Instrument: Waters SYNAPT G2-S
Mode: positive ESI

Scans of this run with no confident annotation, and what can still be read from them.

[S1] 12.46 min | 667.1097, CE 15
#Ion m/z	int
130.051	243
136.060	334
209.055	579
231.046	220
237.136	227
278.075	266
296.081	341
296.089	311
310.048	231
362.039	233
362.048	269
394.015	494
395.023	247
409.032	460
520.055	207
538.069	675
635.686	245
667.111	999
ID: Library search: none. No formula scored well. Losses from the precursor: C5H7NO3 to 538.069.

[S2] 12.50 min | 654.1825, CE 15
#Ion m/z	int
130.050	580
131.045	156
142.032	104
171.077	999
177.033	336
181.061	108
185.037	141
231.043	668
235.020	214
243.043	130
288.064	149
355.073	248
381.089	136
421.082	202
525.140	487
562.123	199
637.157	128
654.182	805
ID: Tentative composition C22H36N7O12S2+. Estimated probability 0.50.
Assigned peaks: 654.182 precursor; 637.157 C22H33N6O12S2+ loss of NH3; 562.123 C15H28N7O12S2+ loss of C7H8; 525.140 C20H25N6O9S+; 185.037 C7H9N2O2S+; 181.061 C8H9N2O3+; 171.077 C7H11N2O3+; 142.032 C6H8NOS+; 131.045 C4H7N2O3+; 130.050 C5H8NO3+

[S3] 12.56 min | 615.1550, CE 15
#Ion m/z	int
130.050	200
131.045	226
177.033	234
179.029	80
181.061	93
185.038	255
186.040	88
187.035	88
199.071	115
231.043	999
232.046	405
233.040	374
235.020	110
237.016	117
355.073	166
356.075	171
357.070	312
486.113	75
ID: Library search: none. No formula scored well. Low-mass fragments fit 130.050 C5H8NO3+.

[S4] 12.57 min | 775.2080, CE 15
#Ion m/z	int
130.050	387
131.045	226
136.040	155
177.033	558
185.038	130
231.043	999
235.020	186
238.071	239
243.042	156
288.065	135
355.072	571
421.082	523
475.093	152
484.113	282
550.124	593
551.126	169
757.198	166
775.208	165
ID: Tentative composition C26H43N6O17S2+. Estimated probability 0.59.
Assigned peaks: 775.208 precursor; 238.071 C11H12NO5+; 231.043 C8H11N2O4S+; 136.040 C7H6NO2+; 131.045 C4H7N2O3+; 130.050 C5H8NO3+
Ranked candidates for C26H42N6O17S2 [M+H]+: NC(CCC(=O)NC(CSSCC(NC(=O)CCC(NCC(=O)C(O)C(O)C(O)CO)C(=O)O)C(=O)NCC(=O)O)C(=O)NCC(=O)O)C(=O)O (in silico) (17%); other (83%)

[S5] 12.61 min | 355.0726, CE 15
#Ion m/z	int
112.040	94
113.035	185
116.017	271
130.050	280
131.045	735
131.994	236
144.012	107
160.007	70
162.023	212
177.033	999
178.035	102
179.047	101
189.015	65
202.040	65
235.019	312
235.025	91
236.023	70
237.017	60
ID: [M+H]+ of C10H18N4O6S2; a weak lead is Cys-Gly disulfide, NC(CSSCC(N)C(=O)NCC(=O)O)C(=O)NCC(=O)O or something close to it. Estimated probability 0.52.
Assigned peaks: 237.017 C6H9N2O6S+; 177.033 C5H9N2O3S+; 162.023 C5H8NO3S+; 160.007 C5H6NO3S+; 144.012 C5H6NO2S+; 131.994 C4H6NS2+; 131.045 C4H7N2O3+; 130.050 C5H8NO3+; 116.017 C4H6NOS+; 113.035 C4H5N2O2+; 112.040 C5H6NO2+
Ranked candidates for C10H18N4O6S2 [M+H]+: Cys-Gly disulfide, NC(CSSCC(N)C(=O)NCC(=O)O)C(=O)NCC(=O)O (40%); other (60%)

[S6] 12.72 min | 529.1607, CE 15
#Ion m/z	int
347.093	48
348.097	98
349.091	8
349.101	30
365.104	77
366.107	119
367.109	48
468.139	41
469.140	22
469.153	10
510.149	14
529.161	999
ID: Tentative composition C18H32NaO16+. The selected precursor is its M+2 isotope peak.

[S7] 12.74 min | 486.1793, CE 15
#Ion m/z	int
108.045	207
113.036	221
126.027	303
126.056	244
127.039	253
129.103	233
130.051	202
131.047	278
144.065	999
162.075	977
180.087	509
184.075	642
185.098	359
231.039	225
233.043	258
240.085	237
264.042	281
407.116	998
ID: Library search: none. No formula scored well. Losses from the precursor: C12H20O10 to 162.075. Low-mass fragments fit 144.065 C6H10NO3+, 129.103 C6H13N2O+, 108.045 C6H6NO+.

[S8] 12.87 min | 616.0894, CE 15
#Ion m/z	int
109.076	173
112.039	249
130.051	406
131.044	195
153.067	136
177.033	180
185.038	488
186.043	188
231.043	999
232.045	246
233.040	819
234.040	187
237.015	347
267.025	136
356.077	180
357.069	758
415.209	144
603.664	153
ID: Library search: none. No formula scored well. Low-mass fragments fit 112.039 C5H6NO2+, 109.076 C6H9N2+. The spectrum may be mixed.

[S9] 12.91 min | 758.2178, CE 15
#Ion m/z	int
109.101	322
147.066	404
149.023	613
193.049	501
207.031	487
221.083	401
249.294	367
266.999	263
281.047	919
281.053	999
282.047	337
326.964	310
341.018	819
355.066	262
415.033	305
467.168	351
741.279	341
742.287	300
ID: Likely siloxane background ion. This scan alone may not settle the call. Estimated probability 0.93. The spectrum may be mixed.

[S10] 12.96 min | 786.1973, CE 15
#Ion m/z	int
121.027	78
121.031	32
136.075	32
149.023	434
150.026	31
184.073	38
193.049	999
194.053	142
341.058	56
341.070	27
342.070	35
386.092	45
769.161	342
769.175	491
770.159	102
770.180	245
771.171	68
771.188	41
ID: Ion C40H36NO16+, likely [M+NH4]+ of C40H32O16; structure open. Estimated probability 0.80. The spectrum may be mixed.
Assigned peaks: 769.175 C40H33O16+ loss of NH3; 386.092 C12H20NO13+; 193.049 C10H9O4+; 149.023 C8H5O3+
Ranked candidates for C40H32O16 [M+NH4]+: O=C1OCCOC(=O)c2ccc(cc2)C(=O)OCCOC(=O)c2ccc(cc2)C(=O)OCCOC(=O)c2ccc(cc2)C(=O)OCCOC(=O)c2ccc1cc2 (52%); other (48%)

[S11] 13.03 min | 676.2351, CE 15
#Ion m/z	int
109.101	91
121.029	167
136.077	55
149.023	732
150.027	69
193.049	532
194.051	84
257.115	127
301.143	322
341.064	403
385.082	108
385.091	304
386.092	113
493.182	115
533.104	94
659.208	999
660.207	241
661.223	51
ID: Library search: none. No formula scored well. Low-mass fragments fit 109.101 C8H13+. The spectrum may be mixed.

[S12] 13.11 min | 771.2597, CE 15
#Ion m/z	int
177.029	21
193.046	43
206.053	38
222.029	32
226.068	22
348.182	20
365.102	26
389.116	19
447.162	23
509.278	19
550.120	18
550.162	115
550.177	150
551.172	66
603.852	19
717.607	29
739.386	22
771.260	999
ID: Tentative composition C28H48N2NaO21+. Likely class: Organooxygen compounds. Estimated probability 0.55. The spectrum may be mixed.
Assigned peaks: 771.260 precursor; 551.172 C21H31N2O15+; 550.177 C22H32NO15+; 550.162 C18H32NO18+; 447.162 C18H27N2O11+; 365.102 C21H17O6+; 348.182 C22H24N2O2+•; 226.068 C8H13NNaO5+; 193.046 C5H9N2O6+; 177.029 C8H5N2O3+
Ranked candidates for C28H48N2O21 [M+Na]+: Glycan Man2a, CC(=O)NC1C(O)OC(CO)C(OC2OC(CO)C(OC3OC(COC4OC(CO)C(O)C(O)C4O)C(O)C(O)C3O)C(O)C2NC(C)=O)C1O (14%); alpha-Manp-(1->3)-Manp-(1->4)-GlcpNAc-(1->4)-GlcpNAc, CC(=O)NC1C(O)OC(CO)C(OC2OC(CO)C(OC3OC(CO)C(O)C(OC4OC(CO)C(O)C(O)C4O)C3O)C(O)C2NC(C)=O)C1O (8%); alpha-Galp-(1->3)-Galp-(1->4)-GlcpNAc-(1->6)-GalpNAc, CC(=O)NC1C(O)OC(COC2OC(CO)C(OC3OC(CO)C(O)C(OC4OC(CO)C(O)C(O)C4O)C3O)C(O)C2NC(C)=O)C(O)C1O (8%); alpha-Galp-(1->3)-Galp-(1->3)-GlcpNAc-(1->6)-GalpNAc, CC(=O)NC1C(O)OC(COC2OC(CO)C(O)C(OC3OC(CO)C(O)C(OC4OC(CO)C(O)C(O)C4O)C3O)C2NC(C)=O)C(O)C1O (4%); alpha-Galp-(1->3)-Galp-(1->3)-GlcpNAc-(1->3)-GalpNAc, CC(=O)NC1C(O)OC(CO)C(O)C1OC1OC(CO)C(O)C(OC2OC(CO)C(O)C(OC3OC(CO)C(O)C(O)C3O)C2O)C1NC(C)=O (3%); other (63%)

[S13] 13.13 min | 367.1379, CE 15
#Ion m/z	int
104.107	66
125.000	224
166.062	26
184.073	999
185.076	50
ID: Likely Phosphocholine, C[N+](C)(C)CCOP(=O)([O-])O (C5H14NO4P, [2M+H]+). Another ion of the same compound would help confirm this. Estimated probability 0.88.
Assigned peaks: 184.073 C5H15NO4P+ phosphocholine head group; 125.000 C2H6O4P+; 104.107 C5H14NO+ choline

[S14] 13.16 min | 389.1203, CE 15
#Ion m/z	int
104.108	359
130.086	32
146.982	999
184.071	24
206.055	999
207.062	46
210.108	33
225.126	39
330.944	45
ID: Likely Phosphocholine, C[N+](C)(C)CCOP(=O)([O-])O (C5H14NO4P, [2M+Na]+). Another ion of the same compound would help confirm this. Estimated probability 0.76.
Assigned peaks: 206.055 C5H14NNaO4P+; 104.108 C5H14NO+ choline

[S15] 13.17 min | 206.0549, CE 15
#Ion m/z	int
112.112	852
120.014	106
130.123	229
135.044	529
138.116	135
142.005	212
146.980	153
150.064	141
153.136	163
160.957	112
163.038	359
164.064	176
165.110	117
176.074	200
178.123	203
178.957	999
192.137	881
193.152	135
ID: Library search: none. No formula scored well.

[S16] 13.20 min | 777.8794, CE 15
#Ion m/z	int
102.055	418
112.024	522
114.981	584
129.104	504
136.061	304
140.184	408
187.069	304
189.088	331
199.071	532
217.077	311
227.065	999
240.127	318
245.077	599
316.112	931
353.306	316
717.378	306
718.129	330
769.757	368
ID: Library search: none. No formula scored well. Low-mass fragments fit 102.055 C4H8NO2+. The spectrum may be mixed.

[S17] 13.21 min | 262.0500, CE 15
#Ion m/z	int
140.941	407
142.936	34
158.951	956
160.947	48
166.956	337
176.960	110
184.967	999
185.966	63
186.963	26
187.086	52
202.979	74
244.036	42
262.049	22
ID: Likely inorganic or metal-containing ion. Estimated probability 0.80.

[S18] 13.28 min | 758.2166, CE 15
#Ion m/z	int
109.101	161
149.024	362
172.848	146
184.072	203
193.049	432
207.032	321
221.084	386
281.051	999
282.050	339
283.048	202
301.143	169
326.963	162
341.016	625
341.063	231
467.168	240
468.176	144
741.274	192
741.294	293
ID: Likely siloxane background ion. This scan alone may not settle the call. Estimated probability 0.93. The spectrum may be mixed.

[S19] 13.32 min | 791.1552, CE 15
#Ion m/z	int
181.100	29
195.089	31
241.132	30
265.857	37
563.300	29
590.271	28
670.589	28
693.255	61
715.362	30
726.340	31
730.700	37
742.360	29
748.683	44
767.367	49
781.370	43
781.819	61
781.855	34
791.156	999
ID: Tentative composition C40H32NaO16+. Another ion of the same compound would help confirm this. The spectrum may be mixed.

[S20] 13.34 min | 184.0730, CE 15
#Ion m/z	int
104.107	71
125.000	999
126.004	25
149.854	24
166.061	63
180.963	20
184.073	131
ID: Tentative composition C5H15NO4P+. This scan alone may not settle the call. Estimated probability 0.88.
Assigned peaks: 184.073 precursor; 125.000 C2H6O4P+ loss of C3H9N; 104.107 C5H14NO+ loss of HPO3
Ranked candidates for C5H14NO4P [M+H]+: Phosphocholine, C[N+](C)(C)CCOP(=O)([O-])O (21%); other (79%)

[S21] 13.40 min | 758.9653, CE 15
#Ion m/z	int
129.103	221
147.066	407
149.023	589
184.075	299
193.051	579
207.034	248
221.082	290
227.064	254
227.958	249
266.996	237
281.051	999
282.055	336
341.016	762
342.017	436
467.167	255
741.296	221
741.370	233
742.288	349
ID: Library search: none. No formula scored well. Low-mass fragments fit 129.103 C6H13N2O+. The spectrum may be mixed.

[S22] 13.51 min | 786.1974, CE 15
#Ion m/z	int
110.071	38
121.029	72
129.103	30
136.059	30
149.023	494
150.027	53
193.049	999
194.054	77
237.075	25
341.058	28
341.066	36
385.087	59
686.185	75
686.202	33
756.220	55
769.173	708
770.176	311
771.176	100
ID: Tentatively O=C1OCCOC(=O)c2ccc(cc2)C(=O)OCCOC(=O)c2ccc(cc2)C(=O)OCCOC(=O)c2ccc(cc2)C(=O)OCCOC(=O)c2ccc1cc2 (C40H32O16, [M+NH4]+). Estimated probability 0.51. The spectrum may be mixed.
Assigned peaks: 769.173 C40H33O16+ loss of NH3; 686.185 C36H32NO13+; 193.049 C10H9O4+; 149.023 C8H5O3+; 121.029 C7H5O2+
Ranked candidates for C40H32O16 [M+NH4]+: O=C1OCCOC(=O)c2ccc(cc2)C(=O)OCCOC(=O)c2ccc(cc2)C(=O)OCCOC(=O)c2ccc(cc2)C(=O)OCCOC(=O)c2ccc1cc2 (51%); other (49%)

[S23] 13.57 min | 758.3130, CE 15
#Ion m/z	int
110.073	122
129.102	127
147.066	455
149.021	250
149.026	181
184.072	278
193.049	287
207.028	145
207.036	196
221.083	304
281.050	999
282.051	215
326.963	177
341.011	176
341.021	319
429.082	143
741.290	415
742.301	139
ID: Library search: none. No formula scored well. Losses from the precursor: NH3 to 741.290. Low-mass fragments fit 129.102 C6H13N2O+. The spectrum may be mixed.

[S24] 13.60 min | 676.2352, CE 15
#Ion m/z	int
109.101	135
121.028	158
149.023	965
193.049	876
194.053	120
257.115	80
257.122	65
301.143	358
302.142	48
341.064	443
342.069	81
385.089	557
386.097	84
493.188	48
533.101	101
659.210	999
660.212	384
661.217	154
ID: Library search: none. Ranked ion formulas (unconfirmed): C28H42N3O14S+ (score 0.11, explains 88%). Losses from the precursor: NH3 to 659.210. Low-mass fragments fit 109.101 C8H13+. The spectrum may be mixed.

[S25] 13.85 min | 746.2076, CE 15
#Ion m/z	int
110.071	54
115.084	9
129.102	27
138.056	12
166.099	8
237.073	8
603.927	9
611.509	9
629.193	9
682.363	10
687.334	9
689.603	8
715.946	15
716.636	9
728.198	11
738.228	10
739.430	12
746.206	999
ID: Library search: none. No formula scored well. Low-mass fragments fit 129.102 C6H13N2O+. The spectrum may be mixed.
